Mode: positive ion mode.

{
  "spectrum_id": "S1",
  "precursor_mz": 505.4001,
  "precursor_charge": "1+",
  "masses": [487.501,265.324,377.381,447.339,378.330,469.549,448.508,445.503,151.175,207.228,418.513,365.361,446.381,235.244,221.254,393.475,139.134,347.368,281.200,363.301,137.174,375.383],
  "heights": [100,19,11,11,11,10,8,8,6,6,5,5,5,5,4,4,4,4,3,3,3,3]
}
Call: Best ion formula, uncertain: C30H53N2O4+. This scan alone may not settle the call. Much of the strong signal is not assigned to this ion. tR 3405 s.

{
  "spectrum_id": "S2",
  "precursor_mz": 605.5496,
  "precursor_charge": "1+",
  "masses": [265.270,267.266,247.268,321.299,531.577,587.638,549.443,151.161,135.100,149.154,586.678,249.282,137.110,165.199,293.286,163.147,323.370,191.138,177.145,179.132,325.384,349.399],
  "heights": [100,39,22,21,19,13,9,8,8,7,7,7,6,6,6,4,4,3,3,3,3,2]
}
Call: Composition C39H73O4+; not identified further. This scan alone may not settle the call. Much of the strong signal is not assigned to this ion. tR 3543 s.

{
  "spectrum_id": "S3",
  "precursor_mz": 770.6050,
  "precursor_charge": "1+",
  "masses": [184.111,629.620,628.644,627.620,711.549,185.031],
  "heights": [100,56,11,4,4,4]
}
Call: Best ion formula, uncertain: C44H85NO7P+. Class: Glycerophospholipids. Estimated probability 0.82. tR 3379 s.
Peaks:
- m/z 184.111 C6H19NO3P+

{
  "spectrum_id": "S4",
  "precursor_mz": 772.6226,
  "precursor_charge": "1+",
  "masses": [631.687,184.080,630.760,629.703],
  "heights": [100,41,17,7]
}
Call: Best ion formula, uncertain: C44H87NO7P+. Much of the strong signal is not assigned to this ion. tR 3537 s.

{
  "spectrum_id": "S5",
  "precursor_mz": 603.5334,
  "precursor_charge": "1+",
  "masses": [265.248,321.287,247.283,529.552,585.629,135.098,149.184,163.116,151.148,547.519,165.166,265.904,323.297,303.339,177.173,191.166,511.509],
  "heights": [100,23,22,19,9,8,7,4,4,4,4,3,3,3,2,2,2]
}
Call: Composition C39H71O4+; not identified further. This scan alone may not settle the call. Much of the strong signal is not assigned to this ion. tR 3404 s.

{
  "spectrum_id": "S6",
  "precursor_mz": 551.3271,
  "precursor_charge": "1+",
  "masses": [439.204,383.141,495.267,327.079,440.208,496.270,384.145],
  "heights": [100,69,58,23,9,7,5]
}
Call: [M+H]+ of C34H47O4P; best candidate, uncertain: bis(2,4-ditert-butylphenyl) phenyl phosphate, CC(C)(C)c1ccc(OP(=O)(Oc2ccccc2)Oc2ccc(C(C)(C)C)cc2C(C)(C)C)c(C(C)(C)C)c1. Estimated probability 0.55. tR 3549 s.
Ranked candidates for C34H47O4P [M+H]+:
- 0.55 bis(2,4-ditert-butylphenyl) phenyl phosphate, CC(C)(C)c1ccc(OP(=O)(Oc2ccccc2)Oc2ccc(C(C)(C)C)cc2C(C)(C)C)c(C(C)(C)C)c1
- 0.45 something else
Peaks:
- m/z 327.079 C18H16O4P+
- m/z 383.141 C22H24O4P+
- m/z 439.204 C26H32O4P+
- m/z 495.267 C30H40O4P+ (loss of C4H8)

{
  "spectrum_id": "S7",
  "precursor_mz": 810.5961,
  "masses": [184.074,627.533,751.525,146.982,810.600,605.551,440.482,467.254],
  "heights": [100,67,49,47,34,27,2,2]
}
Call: Best ion formula, uncertain: C44H86NNaO8P+. This scan alone may not settle the call. Estimated probability 0.80. tR 3516 s.
Peaks:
- m/z 146.982 C2H5NaO4P+
- m/z 751.525 C41H77NaO8P+ (loss of C3H9N)
- m/z 810.600 C44H86NNaO8P+ (precursor)

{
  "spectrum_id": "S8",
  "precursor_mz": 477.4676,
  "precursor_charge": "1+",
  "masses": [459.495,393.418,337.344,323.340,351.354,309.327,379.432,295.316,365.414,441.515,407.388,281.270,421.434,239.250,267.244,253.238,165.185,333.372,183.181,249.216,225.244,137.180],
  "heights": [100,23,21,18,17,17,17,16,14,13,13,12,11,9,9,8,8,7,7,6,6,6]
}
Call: Composition C32H61O2+; not identified further. This scan alone may not settle the call. Much of the strong signal is not assigned to this ion. tR 3466 s.

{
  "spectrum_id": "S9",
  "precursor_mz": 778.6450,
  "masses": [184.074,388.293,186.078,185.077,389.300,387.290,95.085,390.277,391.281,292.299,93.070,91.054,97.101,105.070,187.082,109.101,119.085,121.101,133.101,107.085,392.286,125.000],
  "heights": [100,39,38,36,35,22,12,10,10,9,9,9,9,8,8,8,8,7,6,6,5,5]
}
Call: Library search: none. No formula scored well. Small ions: 133.101 C10H13+, 121.101 C9H13+, 119.085 C9H11+, 109.101 C8H13+, 107.085 C8H11+, 105.070 C8H9+, 97.101 C7H13+, 95.085 C7H11+, 93.070 C7H9+, 91.054 C7H7+. tR 3455 s.

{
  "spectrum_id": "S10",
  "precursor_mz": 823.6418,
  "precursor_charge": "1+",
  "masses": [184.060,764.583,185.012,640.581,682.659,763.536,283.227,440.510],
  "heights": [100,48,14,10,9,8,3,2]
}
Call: Tentatively the lipid PC O-40:5 (C48H88NO7P, [M+H]+). What was isolated is the M+1 isotope of that ion. Estimated probability 0.62. tR 3465 s.

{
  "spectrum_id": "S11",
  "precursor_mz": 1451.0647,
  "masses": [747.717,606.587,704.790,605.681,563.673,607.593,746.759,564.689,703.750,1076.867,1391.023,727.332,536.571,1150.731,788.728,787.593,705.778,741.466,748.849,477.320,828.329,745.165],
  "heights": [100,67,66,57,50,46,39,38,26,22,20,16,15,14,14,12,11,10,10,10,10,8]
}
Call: Best ion formula, uncertain: C79H154NO17P2+. This scan alone may not settle the call. Much of the strong signal is not assigned to this ion. tR 3556 s.

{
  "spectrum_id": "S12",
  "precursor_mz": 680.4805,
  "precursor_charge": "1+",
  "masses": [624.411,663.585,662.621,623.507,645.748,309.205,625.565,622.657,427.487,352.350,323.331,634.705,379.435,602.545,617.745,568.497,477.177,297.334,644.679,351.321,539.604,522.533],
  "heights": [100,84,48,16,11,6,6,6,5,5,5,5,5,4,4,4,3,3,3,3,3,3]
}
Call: Best ion formula, uncertain: C42H67NO4P+. This ion alone may not settle the call. Much of the strong signal is not assigned to this ion. tR 3542 s.

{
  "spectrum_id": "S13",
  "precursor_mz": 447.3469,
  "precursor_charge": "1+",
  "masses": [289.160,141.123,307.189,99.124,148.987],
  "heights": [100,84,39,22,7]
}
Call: Best ion formula, uncertain: C28H47O4+. Much of the strong signal is not assigned to this ion. tR 3608 s.

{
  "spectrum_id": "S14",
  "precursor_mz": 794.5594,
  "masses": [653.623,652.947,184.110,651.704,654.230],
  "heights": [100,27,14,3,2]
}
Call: Best ion formula, uncertain: C45H79NO8P+. What was isolated is the M+2 isotope of that ion. tR 3407 s.

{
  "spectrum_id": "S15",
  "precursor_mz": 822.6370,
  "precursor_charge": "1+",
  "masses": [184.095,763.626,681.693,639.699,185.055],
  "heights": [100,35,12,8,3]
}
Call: Best ion formula, uncertain: C48H89NO7P+. This scan alone may not settle the call. tR 3472 s.

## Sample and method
Source: Homo sapiens
Instrument: LTQ Orbitrap Velos
Study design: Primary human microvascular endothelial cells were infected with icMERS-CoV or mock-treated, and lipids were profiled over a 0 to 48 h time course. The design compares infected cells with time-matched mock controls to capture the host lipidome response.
Run details: extract: MPLEx chloroform phase (lipids); treatment: mock infection; material: primary human microvascular endothelial cells; time: 0 h; method: lipidomics, positive mode, HSS T3 column, LTQ Orbitrap Velos
Dataset: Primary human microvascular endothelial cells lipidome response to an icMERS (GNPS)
Keywords: omics, lipidomics, MERS-CoV
